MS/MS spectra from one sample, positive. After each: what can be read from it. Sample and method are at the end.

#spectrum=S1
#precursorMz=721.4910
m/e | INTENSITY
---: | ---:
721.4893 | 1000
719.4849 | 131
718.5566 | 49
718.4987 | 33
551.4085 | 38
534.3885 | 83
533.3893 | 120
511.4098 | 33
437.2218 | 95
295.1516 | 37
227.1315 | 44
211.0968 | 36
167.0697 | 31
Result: Tentative composition C39H70NaO10+. This scan alone may not settle the call. Elutes at 10.0 min.

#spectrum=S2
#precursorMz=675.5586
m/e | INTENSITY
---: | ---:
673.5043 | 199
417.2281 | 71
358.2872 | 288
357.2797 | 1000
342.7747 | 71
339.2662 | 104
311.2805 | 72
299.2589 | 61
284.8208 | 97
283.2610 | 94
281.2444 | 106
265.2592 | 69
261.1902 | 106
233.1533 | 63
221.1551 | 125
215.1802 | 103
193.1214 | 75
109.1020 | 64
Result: Tentative composition C42H75O6+. Estimated probability 0.81. Elutes at 10.4 min.

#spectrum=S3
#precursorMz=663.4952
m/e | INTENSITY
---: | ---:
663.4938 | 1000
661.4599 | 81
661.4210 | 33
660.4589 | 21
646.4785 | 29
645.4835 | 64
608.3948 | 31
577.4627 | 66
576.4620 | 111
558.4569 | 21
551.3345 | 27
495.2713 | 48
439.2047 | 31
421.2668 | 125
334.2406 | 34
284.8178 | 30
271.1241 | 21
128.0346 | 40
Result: Ion formula C36H68N2NaO7+; adduct and structure open. This scan alone may not settle the call. Elutes at 10.7 min.

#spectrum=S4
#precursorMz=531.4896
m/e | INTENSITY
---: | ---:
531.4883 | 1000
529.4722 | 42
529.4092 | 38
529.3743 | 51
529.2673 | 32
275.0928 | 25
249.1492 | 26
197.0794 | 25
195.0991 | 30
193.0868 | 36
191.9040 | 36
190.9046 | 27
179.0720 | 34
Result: Tentative composition C32H64N2NaO2+. Another ion of the same compound would help confirm this. Elutes at 11.2 min.

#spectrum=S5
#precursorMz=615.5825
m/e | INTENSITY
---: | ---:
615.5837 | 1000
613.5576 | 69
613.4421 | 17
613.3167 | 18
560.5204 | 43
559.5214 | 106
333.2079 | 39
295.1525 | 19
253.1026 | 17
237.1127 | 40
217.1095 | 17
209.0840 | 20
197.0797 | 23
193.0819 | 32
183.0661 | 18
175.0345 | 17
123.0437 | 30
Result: Likely inorganic or metal-containing ion. This scan alone may not settle the call. Estimated probability 0.78. Elutes at 12.0 min.

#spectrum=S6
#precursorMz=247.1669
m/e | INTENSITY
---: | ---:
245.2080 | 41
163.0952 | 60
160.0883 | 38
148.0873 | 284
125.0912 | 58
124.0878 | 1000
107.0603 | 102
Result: Peaks explained: 148.0873 C8H10N3+, 124.0878 C6H10N3+, 107.0603 C6H7N2+. Tentative composition C12H19N6+. Estimated probability 0.74. Elutes at 13.1 min.

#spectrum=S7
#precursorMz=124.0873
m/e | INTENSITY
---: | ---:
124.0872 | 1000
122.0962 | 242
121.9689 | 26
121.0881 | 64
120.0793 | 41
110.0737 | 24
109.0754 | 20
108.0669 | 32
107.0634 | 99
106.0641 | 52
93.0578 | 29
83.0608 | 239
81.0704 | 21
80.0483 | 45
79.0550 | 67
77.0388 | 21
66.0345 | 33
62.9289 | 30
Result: Ion formula C6H10N3+; adduct and structure open. Elutes at 13.1 min.

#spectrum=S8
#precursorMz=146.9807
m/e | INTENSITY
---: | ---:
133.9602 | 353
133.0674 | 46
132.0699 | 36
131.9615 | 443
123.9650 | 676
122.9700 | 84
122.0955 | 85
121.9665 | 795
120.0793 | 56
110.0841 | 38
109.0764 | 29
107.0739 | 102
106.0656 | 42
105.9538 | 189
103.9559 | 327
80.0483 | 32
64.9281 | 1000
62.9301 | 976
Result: Likely inorganic or metal-containing ion. Estimated probability 0.80. Elutes at 13.1 min.

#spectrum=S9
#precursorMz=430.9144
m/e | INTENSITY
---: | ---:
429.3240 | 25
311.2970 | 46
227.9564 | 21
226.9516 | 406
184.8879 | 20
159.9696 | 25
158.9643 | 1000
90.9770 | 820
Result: Reads as salt cluster ion (C6H6O12Na7+). Estimated probability 0.84. Elutes at 13.1 min.

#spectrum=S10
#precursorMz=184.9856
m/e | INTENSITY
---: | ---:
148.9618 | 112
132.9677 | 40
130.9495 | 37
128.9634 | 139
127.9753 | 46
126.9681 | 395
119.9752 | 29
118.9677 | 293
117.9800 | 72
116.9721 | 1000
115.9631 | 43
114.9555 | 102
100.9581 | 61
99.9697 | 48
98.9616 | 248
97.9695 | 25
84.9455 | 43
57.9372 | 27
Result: Likely inorganic or metal-containing ion. Estimated probability 0.80. Elutes at 13.2 min.

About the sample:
Organism or sample type: Homo sapiens
Mass spectrometer: maXis
Preparation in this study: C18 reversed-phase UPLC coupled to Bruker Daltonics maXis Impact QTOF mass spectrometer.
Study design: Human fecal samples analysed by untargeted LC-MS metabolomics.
Method: C18 reversed-phase UPLC, Bruker maXis Impact QTOF
Material: feces
Title: ONR - Human- QTOF
Tags: human, fecal
MassIVE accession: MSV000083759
